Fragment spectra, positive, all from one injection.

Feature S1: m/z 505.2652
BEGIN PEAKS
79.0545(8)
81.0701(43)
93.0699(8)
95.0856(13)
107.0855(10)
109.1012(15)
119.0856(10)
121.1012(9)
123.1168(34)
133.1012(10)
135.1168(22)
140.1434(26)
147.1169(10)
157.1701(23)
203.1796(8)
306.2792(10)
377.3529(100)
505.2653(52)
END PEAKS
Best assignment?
Fragments with one fitting formula: 157.1701 C9H21N2+, 147.1169 C11H15+, 140.1434 C9H18N+, 135.1168 C10H15+, 133.1012 C10H13+, 123.1168 C9H15+, 121.1012 C9H13+, 119.0856 C9H11+, 109.1012 C8H13+, 107.0855 C8H11+, 95.0856 C7H11+, 93.0699 C7H9+, 81.0701 C6H9+, 79.0545 C6H7+. No formula scored well. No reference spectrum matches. RT 6.6 min.

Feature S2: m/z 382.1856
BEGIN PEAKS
255.1388(18) <C17H19O2+ (loss of C2H9NO5)>
259.1331(19) <C16H19O3+ (loss of C3H9NO4)>
273.1487(22) <C17H21O3+ (loss of C2H7NO4)>
283.1689(25)
287.1279(28) <C17H19O4+ (loss of C2H9NO3)>
287.1640(20) <C18H23O3+ (loss of CH5NO4)>
301.1436(43) <C18H21O4+ (loss of CH7NO3)>
301.1799(32)
305.1385(23) <C17H21O5+ (loss of C2H7NO2)>
319.1541(53) <C18H23O5+ (loss of CH5NO2)>
319.1905(21)
329.1382(32) <C19H21O5+ (loss of 2 H2O + NH3)>
329.1751(58)
333.1333(18) <C18H21O6+ (loss of CH7NO)>
347.1485(79) <C19H23O6+ (loss of H2O + NH3)>
347.1858(100)
365.1593(86) <C19H25O7+ (loss of NH3)>
365.1970(49)
END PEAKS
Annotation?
Likely formula C19H24O7 ([M+NH4]+, ion C19H28NO7+). Confidence 0.95. RT 6.6 min.

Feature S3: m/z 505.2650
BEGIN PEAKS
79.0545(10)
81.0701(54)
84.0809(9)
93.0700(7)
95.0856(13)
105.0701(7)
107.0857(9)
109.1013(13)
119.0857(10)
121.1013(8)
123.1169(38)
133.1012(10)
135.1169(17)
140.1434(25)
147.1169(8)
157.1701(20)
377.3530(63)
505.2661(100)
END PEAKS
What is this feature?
Fragments with one fitting formula: 157.1701 C9H21N2+, 147.1169 C11H15+, 140.1434 C9H18N+, 135.1169 C10H15+, 133.1012 C10H13+, 123.1169 C9H15+, 121.1013 C9H13+, 119.0857 C9H11+, 109.1013 C8H13+, 107.0857 C8H11+, 105.0701 C8H9+, 95.0856 C7H11+, 93.0700 C7H9+, 84.0809 C5H10N+, 81.0701 C6H9+, 79.0545 C6H7+. No formula scored well. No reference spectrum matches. RT 6.7 min.

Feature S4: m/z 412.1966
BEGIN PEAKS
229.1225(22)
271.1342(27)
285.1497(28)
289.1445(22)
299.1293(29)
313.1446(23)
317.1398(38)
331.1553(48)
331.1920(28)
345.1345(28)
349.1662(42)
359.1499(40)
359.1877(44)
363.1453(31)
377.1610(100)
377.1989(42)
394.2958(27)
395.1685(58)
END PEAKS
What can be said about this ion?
Likely formula C20H26O8 ([M+NH4]+, ion C20H30NO8+). RT 6.7 min.

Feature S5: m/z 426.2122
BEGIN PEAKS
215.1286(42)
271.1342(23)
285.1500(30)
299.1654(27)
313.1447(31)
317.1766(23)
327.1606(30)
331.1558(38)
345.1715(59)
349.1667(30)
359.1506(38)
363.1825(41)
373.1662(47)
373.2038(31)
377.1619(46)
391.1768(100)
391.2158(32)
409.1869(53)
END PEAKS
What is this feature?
Likely formula C21H28O8 ([M+NH4]+, ion C21H32NO8+). RT 6.9 min.

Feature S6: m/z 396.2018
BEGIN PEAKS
177.0909(11) <C11H13O2+>
212.2010(43) <C13H26NO+ (loss of C7H4O6)>
213.2044(100)
255.1380(13) <C17H19O2+ (loss of C3H11NO5)>
259.1328(9) <C16H19O3+ (loss of C4H11NO4)>
273.1487(15) <C17H21O3+ (loss of C3H9NO4)>
283.1329(12) <C18H19O3+ (loss of C2H11NO4)>
297.1484(10) <C19H21O3+ (loss of CH9NO4)>
301.1437(25) <C18H21O4+ (loss of C2H9NO3)>
315.1591(28) <C19H23O4+ (loss of CH7NO3)>
319.1544(19) <C18H23O5+ (loss of C2H7NO2)>
333.1696(23) <C19H25O5+ (loss of CH5NO2)>
343.1540(28) <C20H23O5+ (loss of 2 H2O + NH3)>
343.1912(11)
347.1491(14) <C19H23O6+ (loss of CH7NO)>
361.1645(59) <C20H25O6+ (loss of H2O + NH3)>
361.2023(14)
379.1756(37) <C20H27O7+ (loss of NH3)>
END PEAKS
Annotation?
Composition C20H30NO7+; not identified further. Confidence 0.99. RT 6.9 min.

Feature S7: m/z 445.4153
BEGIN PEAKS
81.0701(34) <C6H9+>
84.0810(59) <C5H10N+>
93.0699(6) <C7H9+>
95.0856(16) <C7H11+>
105.0699(8) <C8H9+>
107.0857(11) <C8H11+>
109.1013(15) <C8H13+>
119.0855(9) <C9H11+>
121.1011(9) <C9H13+>
123.1169(32) <C9H15+>
133.1012(9) <C10H13+>
138.1278(18) <C9H16N+>
140.1435(16) <C9H18N+>
147.1169(9) <C11H15+>
208.2061(48) <C14H26N+>
274.2532(6) <C19H32N+ (loss of C10H21NO)>
292.2637(100) <C19H34NO+ (loss of C10H19N)>
445.4156(89) <C29H53N2O+ (precursor)>
END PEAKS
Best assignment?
Likely formula C29H52N2O ([M+H]+, ion C29H53N2O+). Confidence 0.74. RT 6.9 min.
Chance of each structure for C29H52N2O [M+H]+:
  CC(C)=CCNCCCCN(CC=C(C)C)CC1C(C)=CCC2C(C)(C)C(O)CCC12C: 15%
  other: 85%

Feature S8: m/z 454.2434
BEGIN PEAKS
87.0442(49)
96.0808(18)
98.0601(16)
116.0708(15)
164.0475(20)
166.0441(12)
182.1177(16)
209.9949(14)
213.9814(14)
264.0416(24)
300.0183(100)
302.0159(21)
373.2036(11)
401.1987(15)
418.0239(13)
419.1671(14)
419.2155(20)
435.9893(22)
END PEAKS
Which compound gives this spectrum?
Best ion formula, uncertain: C23H36NO8+. RT 6.9 min.

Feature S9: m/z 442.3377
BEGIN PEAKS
83.0492(18) <C5H7O+>
109.0650(18) <C7H9O+>
111.0804(23) <C7H11O+>
115.0755(20) <C6H11O2+>
117.0911(100) <C6H13O2+>
119.0855(26) <C9H11+>
137.0964(19) <C9H13O+>
175.1329(48) <C9H19O3+>
185.1326(24) <C14H17+>
203.1433(25) <C14H19O+>
221.1539(24) <C14H21O2+>
233.1744(18) <C12H25O4+>
296.1857(69)
361.1636(19)
361.2022(17)
389.2016(19)
407.1626(30)
407.2076(24)
END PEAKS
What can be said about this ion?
Tentatively PPG (7), CC(O)COC(C)COC(C)COC(C)COC(C)COC(C)COC(C)CO or a related isomer (C21H44O8, [M+NH4]+). Likely class: Organooxygen compounds. Confidence 0.53. RT 7.0 min.
Chance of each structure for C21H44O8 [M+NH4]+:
  PPG (7), CC(O)COC(C)COC(C)COC(C)COC(C)COC(C)COC(C)CO: 24%
  OCCCOCCCOCCCOCCCOCCCOCCCOCCCO: 5%
  other: 71%

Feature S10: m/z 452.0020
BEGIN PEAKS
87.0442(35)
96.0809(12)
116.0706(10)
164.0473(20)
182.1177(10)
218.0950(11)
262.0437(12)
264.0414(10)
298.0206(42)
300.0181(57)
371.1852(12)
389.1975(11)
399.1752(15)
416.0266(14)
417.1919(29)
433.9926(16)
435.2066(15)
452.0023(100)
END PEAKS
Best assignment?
Neutral losses: H2O to 433.9926, HCl to 416.0266. Fragments with one fitting formula: 116.0706 C5H10NO2+, 96.0809 C6H10N+, 87.0442 C4H7O2+. No formula scored well. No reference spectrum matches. RT 7.0 min.

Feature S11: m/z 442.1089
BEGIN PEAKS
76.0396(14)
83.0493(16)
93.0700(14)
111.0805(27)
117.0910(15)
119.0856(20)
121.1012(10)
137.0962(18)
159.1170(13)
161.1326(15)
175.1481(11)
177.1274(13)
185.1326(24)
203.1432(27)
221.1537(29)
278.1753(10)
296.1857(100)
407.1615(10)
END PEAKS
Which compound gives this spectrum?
Fragments with one fitting formula: 161.1326 C12H17+, 159.1170 C12H15+, 137.0962 C9H13O+, 121.1012 C9H13+, 119.0856 C9H11+, 117.0910 C6H13O2+, 111.0805 C7H11O+, 93.0700 C7H9+, 83.0493 C5H7O+, 76.0396 C2H6NO2+. No formula scored well. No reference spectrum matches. RT 7.0 min.

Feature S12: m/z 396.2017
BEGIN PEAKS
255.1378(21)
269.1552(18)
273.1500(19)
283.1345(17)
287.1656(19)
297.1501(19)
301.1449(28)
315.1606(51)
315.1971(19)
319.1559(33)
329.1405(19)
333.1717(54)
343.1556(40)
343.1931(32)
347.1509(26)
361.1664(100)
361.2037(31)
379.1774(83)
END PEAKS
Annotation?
Likely formula C20H26O7 ([M+NH4]+, ion C20H30NO7+). RT 7.0 min.

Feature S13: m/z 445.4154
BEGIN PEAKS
81.0701(3)
84.0810(100) <C5H10N+>
93.0701(2)
95.0856(3)
105.0698(1)
107.0856(2)
109.1011(2)
121.1013(2)
123.1168(2)
133.1013(2)
138.1278(10) <C9H16N+>
140.1434(8) <C9H18N+>
147.1167(1)
203.1794(2)
208.2062(27) <C14H26N+>
274.2531(14) <C19H32N+ (loss of C10H21NO)>
292.2637(37) <C19H34NO+ (loss of C10H19N)>
445.4155(43) <C29H53N2O+ (precursor)>
END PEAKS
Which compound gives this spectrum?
Likely formula C29H52N2O ([M+H]+, ion C29H53N2O+). Confidence 0.76. RT 7.0 min.
Chance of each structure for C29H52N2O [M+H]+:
  CC(C)=CCNCCCCN(CC=C(C)C)CC1C(C)=CCC2C(C)(C)C(O)CCC12C: 16%
  other: 84%

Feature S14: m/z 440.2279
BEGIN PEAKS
107.0856(28) <C8H11+>
288.1960(27) <C18H26NO2+ (loss of C4H8O6)>
299.1642(25) <C19H23O3+ (loss of C3H11NO5)>
313.1802(32) <C20H25O3+ (loss of C2H9NO5)>
327.1591(42) <C20H23O4+ (loss of C2H11NO4)>
341.1746(32) <C21H25O4+ (loss of CH9NO4)>
345.1702(50) <C20H25O5+ (loss of C2H9NO3)>
359.1477(28)
359.1859(59) <C21H27O5+ (loss of CH7NO3)>
363.1821(26)
373.1653(39) <C21H25O6+ (loss of CH9NO2)>
377.1983(46)
387.1789(71)
391.1801(41)
405.1516(37)
405.1938(100)
422.2670(31)
423.2090(54)
END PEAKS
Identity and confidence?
Composition C22H34NO8+; not identified further. Confidence 1.00. RT 7.0 min.

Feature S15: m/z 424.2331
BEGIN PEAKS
119.0856(40) <C9H11+>
133.1011(28) <C10H13+>
159.1169(29) <C12H15+>
311.1642(29) <C20H23O3+ (loss of C2H11NO4)>
315.1588(28) <C19H23O4+ (loss of C3H11NO3)>
325.1797(32) <C21H25O3+ (loss of CH9NO4)>
329.1381(35) <C19H21O5+ (loss of C3H13NO2)>
329.1750(29) <C20H25O4+ (loss of C2H9NO3)>
343.1535(28) <C20H23O5+ (loss of C2H11NO2)>
343.1902(55) <C21H27O4+ (loss of CH7NO3)>
361.1631(46)
361.2024(32)
371.1854(64) <C22H27O5+ (loss of 2 H2O + NH3)>
375.1412(35)
389.1578(71)
389.1973(100)
407.1624(66)
407.2079(48)
END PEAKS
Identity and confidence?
Likely formula C22H30O7 ([M+NH4]+, ion C22H34NO7+). Confidence 0.94. RT 7.1 min.

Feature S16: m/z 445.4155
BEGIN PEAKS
81.0701(11) <C6H9+>
84.0810(63) <C5H10N+>
95.0856(8) <C7H11+>
107.0856(7) <C8H11+>
109.1013(17) <C8H13+>
119.0857(5) <C9H11+>
121.1012(5) <C9H13+>
123.1169(10) <C9H15+>
133.1013(5) <C10H13+>
138.1278(15) <C9H16N+>
139.1118(4) <C9H15O+>
140.1434(15) <C9H18N+>
147.1168(7) <C11H15+>
203.1797(5) <C15H23+>
208.2062(39) <C14H26N+>
274.2534(7) <C19H32N+ (loss of C10H21NO)>
292.2637(100) <C19H34NO+ (loss of C10H19N)>
445.4156(72) <C29H53N2O+ (precursor)>
END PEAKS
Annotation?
Likely formula C29H52N2O ([M+H]+, ion C29H53N2O+). Confidence 0.75. RT 7.1 min.
Chance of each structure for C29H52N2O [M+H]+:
  CC(C)=CCNCCCCN(CC=C(C)C)CC1C(C)=CCC2C(C)(C)C(O)CCC12C: 16%
  other: 84%

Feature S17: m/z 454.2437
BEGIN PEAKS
97.0648(42) <C6H9O+>
107.0856(39) <C8H11+>
109.0648(42) <C7H9O+>
133.1015(38) <C10H13+>
149.0962(38) <C10H13O+>
313.1801(38) <C20H25O3+ (loss of C3H11NO5)>
341.1746(47) <C21H25O4+ (loss of C2H11NO4)>
355.1907(52) <C22H27O4+ (loss of CH9NO4)>
359.1473(39)
359.1870(43)
373.1610(45)
373.2045(62)
401.1965(87) <C23H29O6+ (loss of 2 H2O + NH3)>
405.1978(46)
419.1558(54)
419.2145(91)
422.2690(100)
437.1694(52)
END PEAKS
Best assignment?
Composition C23H36NO8+; not identified further. Confidence 1.00. RT 7.2 min.

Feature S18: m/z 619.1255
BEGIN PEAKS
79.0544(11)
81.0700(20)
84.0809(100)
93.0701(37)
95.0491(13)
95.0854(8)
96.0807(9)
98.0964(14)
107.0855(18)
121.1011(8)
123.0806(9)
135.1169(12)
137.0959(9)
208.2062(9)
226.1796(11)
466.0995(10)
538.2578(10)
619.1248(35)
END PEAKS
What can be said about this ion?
Fragments with one fitting formula: 137.0959 C9H13O+, 135.1169 C10H15+, 123.0806 C8H11O+, 121.1011 C9H13+, 107.0855 C8H11+, 98.0964 C6H12N+, 96.0807 C6H10N+, 95.0854 C7H11+, 95.0491 C6H7O+, 93.0701 C7H9+, 84.0809 C5H10N+, 81.0700 C6H9+, 79.0544 C6H7+. Possible markers: 84.0809 (lysine or pipecolate immonium). Candidate ion formulas, none certain: C23H27N2O18+, score 0.44. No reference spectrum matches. RT 7.2 min.

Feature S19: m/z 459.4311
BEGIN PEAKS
81.0700(5) <C6H9+>
84.0809(12) <C5H10N+>
93.0699(6) <C7H9+>
95.0856(7) <C7H11+>
107.0855(12) <C8H11+>
109.1012(6) <C8H13+>
135.1168(87) <C10H15+>
137.1324(13) <C10H17+>
138.1277(17) <C9H16N+>
140.1433(15) <C9H18N+>
147.1168(3)
154.1590(5) <C10H20N+>
167.1431(9) <C11H19O+>
208.2060(38) <C14H26N+>
274.2529(100) <C19H32N+ (loss of C11H23NO)>
306.2791(6) <C20H36NO+ (loss of C10H19N)>
427.4048(8) <C29H51N2+ (loss of CH4O)>
459.4309(53) <C30H55N2O+ (precursor)>
END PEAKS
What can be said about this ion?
Likely formula C30H54N2O ([M+H]+, ion C30H55N2O+). Likely class: Prenol lipids. Confidence 0.86. RT 7.3 min.

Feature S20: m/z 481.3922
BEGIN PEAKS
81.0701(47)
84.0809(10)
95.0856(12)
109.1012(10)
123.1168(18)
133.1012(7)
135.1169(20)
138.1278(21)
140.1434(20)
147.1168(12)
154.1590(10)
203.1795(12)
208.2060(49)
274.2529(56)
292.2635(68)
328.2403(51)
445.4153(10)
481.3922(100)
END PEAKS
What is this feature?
Neutral losses: HCl to 445.4153. Fragments with one fitting formula: 154.1590 C10H20N+, 147.1168 C11H15+, 140.1434 C9H18N+, 138.1278 C9H16N+, 135.1169 C10H15+, 133.1012 C10H13+, 123.1168 C9H15+, 109.1012 C8H13+, 95.0856 C7H11+, 84.0809 C5H10N+, 81.0701 C6H9+. Candidate ion formulas, none certain: C29H54ClN2O+, score 0.08. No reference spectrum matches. RT 7.3 min.

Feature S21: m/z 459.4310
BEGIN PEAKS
81.0701(6) <C6H9+>
84.0810(13) <C5H10N+>
93.0700(7) <C7H9+>
95.0856(7) <C7H11+>
105.0699(4) <C8H9+>
107.0856(12) <C8H11+>
109.1013(7) <C8H13+>
135.1169(91) <C10H15+>
137.1325(13) <C10H17+>
138.1278(17) <C9H16N+>
140.1434(14) <C9H18N+>
154.1591(5) <C10H20N+>
167.1432(9) <C11H19O+>
208.2061(41) <C14H26N+>
274.2531(100) <C19H32N+ (loss of C11H23NO)>
306.2792(7) <C20H36NO+ (loss of C10H19N)>
427.4045(8) <C29H51N2+ (loss of CH4O)>
459.4312(59) <C30H55N2O+ (precursor)>
END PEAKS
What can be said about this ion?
Likely formula C30H54N2O ([M+H]+, ion C30H55N2O+). Likely class: Prenol lipids. Confidence 0.86. RT 7.4 min.

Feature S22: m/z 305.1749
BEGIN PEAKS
109.0649(17) <C7H9O+ (loss of C11H16O3)>
151.0755(24) <C9H11O2+ (loss of C9H14O2)>
159.1169(17) <C12H15+ (loss of C6H10O4)>
163.0753(15) <C10H11O2+ (loss of C8H14O2)>
173.0963(34) <C12H13O+ (loss of C6H12O3)>
173.1325(16) <C13H17+ (loss of C5H8O4)>
201.1277(28) <C14H17O+ (loss of C4H8O3)>
203.1070(21) <C13H15O2+ (loss of C5H10O2)>
227.1426(16) <C16H19O+ (loss of C2H6O3)>
229.1221(23) <C15H17O2+ (loss of C3H8O2)>
231.1016(14) <C14H15O3+ (loss of C4H10O)>
245.1533(30) <C16H21O2+ (loss of C2H4O2)>
247.1331(23) <C15H19O3+ (loss of C3H6O)>
259.1691(21) <C17H23O2+ (loss of CH2O2)>
269.1535(16) <C18H21O2+ (loss of 2 H2O)>
273.0874(50)
287.1640(42) <C18H23O3+ (loss of H2O)>
305.1749(100) <C18H25O4+ (precursor)>
END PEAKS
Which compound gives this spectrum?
Composition C18H25O4+; not identified further. Confidence 1.00. RT 7.4 min.

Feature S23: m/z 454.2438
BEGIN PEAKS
95.0493(39) <C6H7O+>
107.0855(41) <C8H11+>
119.0856(33) <C9H11+>
145.1013(34) <C11H13+>
161.0963(36) <C11H13O+>
341.1741(39) <C21H25O4+ (loss of C2H11NO4)>
345.1696(33) <C20H25O5+ (loss of C3H11NO3)>
355.1910(42) <C22H27O4+ (loss of CH9NO4)>
359.1880(37)
373.2029(68)
387.1814(32) <C22H27O6+ (loss of CH9NO2)>
391.1678(33)
391.2173(38)
401.1938(83)
405.1979(51)
419.1652(50)
419.2113(100)
437.2268(49)
END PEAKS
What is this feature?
Likely formula C23H32O8 ([M+NH4]+, ion C23H36NO8+). Confidence 0.94. RT 7.4 min.

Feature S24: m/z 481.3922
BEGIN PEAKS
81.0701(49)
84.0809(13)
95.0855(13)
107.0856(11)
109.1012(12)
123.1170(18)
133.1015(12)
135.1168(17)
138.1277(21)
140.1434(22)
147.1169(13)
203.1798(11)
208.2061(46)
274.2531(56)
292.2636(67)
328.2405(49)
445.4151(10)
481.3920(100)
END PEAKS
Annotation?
Neutral losses: HCl to 445.4151. Fragments with one fitting formula: 147.1169 C11H15+, 140.1434 C9H18N+, 138.1277 C9H16N+, 135.1168 C10H15+, 133.1015 C10H13+, 123.1170 C9H15+, 109.1012 C8H13+, 107.0856 C8H11+, 95.0855 C7H11+, 84.0809 C5H10N+, 81.0701 C6H9+. Possible markers: 84.0809 (lysine or pipecolate immonium). Candidate ion formulas, none certain: C29H54ClN2O+, score 0.08. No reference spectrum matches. RT 7.5 min.

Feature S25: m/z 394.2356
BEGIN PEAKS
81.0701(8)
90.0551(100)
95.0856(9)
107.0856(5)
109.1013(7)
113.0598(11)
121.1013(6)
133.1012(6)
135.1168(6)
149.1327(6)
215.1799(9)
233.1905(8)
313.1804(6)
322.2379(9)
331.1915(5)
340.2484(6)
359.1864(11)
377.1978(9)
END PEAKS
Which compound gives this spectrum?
Candidate ion formulas, none certain: C18H37NO6P+, score 0.71. The first would be C18H36NO6P as [M+H]+. If C18H37NO6P+: assigned ions: 233.1905 C16H25O+, 215.1799 C16H23+, 149.1327 C11H17+, 135.1168 C10H15+, 133.1012 C10H13+, 121.1013 C9H13+, 113.0598 C6H9O2+, 109.1013 C8H13+, 107.0856 C8H11+, 95.0856 C7H11+, 90.0551 C3H8NO2+, 81.0701 C6H9+. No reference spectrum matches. RT 7.5 min.

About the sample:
Source given for the study: Ocean Environmental Samples
Acquired on: Q Exactive
Sample metadata: method: Q Exactive LC-MS
Data set: 220420 PlumesBlooms EnvMetabOrbi
Tags: Ocean
